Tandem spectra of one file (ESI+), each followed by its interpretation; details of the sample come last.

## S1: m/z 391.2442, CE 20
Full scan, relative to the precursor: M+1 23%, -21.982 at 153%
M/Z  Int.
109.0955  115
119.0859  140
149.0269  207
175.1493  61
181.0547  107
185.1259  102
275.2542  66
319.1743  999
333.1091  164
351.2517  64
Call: Ion formula C21H36NaO5+; adduct and structure open. This ion alone may not settle the call. Some main peaks are unassigned, so the spectrum may be mixed. tR 1.6 min.

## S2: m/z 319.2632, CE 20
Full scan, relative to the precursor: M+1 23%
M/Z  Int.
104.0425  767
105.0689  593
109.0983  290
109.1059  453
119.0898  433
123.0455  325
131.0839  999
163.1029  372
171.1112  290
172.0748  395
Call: Ion formula probably C21H35O2+. Some main peaks are unassigned, so the spectrum may be mixed. tR 1.6 min.

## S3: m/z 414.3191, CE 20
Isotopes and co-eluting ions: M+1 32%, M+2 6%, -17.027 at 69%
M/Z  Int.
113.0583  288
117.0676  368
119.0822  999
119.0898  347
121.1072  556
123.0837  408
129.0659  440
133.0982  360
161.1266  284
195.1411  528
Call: Ion formula probably C23H44NO5+. This spectrum alone may not be enough to confirm it. Some main peaks are unassigned, so the spectrum may be mixed. tR 1.6 min.

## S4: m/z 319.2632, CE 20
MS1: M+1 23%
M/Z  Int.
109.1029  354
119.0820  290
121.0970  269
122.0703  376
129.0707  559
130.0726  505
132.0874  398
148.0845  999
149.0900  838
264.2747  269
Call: Ion formula probably C21H35O2+. This scan alone may not settle the call. Some main peaks are unassigned, so the spectrum may be mixed. tR 1.6 min.

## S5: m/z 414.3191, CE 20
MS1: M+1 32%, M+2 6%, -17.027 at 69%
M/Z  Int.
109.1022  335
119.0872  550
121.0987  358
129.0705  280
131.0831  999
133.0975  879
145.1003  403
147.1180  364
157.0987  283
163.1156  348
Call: Ion formula probably C23H44NO5+. Some main peaks are unassigned, so the spectrum may be mixed. tR 1.6 min.

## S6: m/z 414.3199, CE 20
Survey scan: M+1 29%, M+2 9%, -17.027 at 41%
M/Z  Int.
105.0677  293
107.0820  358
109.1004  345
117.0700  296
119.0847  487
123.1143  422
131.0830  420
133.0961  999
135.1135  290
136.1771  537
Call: Ion formula probably C23H44NO5+. Some main peaks are unassigned, so the spectrum may be mixed. tR 1.6 min.

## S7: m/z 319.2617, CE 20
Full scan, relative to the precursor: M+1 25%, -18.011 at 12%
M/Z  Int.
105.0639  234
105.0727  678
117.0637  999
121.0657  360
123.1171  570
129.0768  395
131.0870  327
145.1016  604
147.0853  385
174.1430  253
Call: Ion formula probably C21H35O2+. Some main peaks are unassigned, so the spectrum may be mixed. tR 1.6 min.

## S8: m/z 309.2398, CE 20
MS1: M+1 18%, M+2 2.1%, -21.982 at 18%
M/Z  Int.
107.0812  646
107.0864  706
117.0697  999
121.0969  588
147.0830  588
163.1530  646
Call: Ion formula probably C19H33O3+. This scan alone may not settle the call. Some main peaks are unassigned, so the spectrum may be mixed. tR 1.6 min.

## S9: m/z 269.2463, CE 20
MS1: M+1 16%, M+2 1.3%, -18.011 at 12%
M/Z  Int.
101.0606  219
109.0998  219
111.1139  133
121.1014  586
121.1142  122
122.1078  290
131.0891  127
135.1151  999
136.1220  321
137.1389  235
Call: Ion formula probably C17H33O2+. This scan alone may not settle the call. Some main peaks are unassigned, so the spectrum may be mixed. tR 1.6 min.

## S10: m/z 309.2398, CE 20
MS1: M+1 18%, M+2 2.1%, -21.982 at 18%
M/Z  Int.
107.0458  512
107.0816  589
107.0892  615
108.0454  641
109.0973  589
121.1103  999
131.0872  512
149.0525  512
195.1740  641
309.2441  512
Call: Ion formula probably C19H33O3+. This scan alone may not settle the call. Some main peaks are unassigned, so the spectrum may be mixed. tR 1.6 min.

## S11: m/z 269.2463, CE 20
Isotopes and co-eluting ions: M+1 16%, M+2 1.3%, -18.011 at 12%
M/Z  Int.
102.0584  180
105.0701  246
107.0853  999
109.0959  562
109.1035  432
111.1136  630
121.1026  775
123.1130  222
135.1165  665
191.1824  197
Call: Ion formula probably C17H33O2+. Some main peaks are unassigned, so the spectrum may be mixed. tR 1.6 min.

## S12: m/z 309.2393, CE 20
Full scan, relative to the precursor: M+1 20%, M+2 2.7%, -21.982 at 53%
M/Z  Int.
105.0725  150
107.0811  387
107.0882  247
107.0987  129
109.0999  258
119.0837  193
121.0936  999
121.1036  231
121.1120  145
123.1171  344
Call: Ion formula probably C19H33O3+. This scan alone may not settle the call. Some main peaks are unassigned, so the spectrum may be mixed. tR 1.6 min.

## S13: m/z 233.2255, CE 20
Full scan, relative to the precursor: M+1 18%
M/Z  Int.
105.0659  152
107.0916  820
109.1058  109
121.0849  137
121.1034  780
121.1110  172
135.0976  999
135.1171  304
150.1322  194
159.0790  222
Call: Ion formula probably C17H29+. This spectrum alone may not be enough to confirm it. Some main peaks are unassigned, so the spectrum may be mixed. tR 1.6 min.

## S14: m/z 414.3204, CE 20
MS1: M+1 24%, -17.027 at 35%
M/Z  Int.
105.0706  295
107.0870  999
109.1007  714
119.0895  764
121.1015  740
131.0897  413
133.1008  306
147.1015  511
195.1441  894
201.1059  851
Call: Ion formula probably C23H44NO5+. Some main peaks are unassigned, so the spectrum may be mixed. tR 1.6 min.

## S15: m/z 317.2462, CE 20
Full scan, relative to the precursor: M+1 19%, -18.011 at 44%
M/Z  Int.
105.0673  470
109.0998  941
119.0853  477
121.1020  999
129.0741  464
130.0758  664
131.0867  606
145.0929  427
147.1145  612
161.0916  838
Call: Ion formula C21H33O2+; adduct and structure open. Some main peaks are unassigned, so the spectrum may be mixed. tR 1.6 min.

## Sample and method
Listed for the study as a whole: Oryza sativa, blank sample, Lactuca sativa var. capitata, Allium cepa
Mass spectrometer: Waters Xevo G2 Q-Tof
Run details: organism: Persea americana; tissue: fruit storage parenchyma(fruit flesh)
Project: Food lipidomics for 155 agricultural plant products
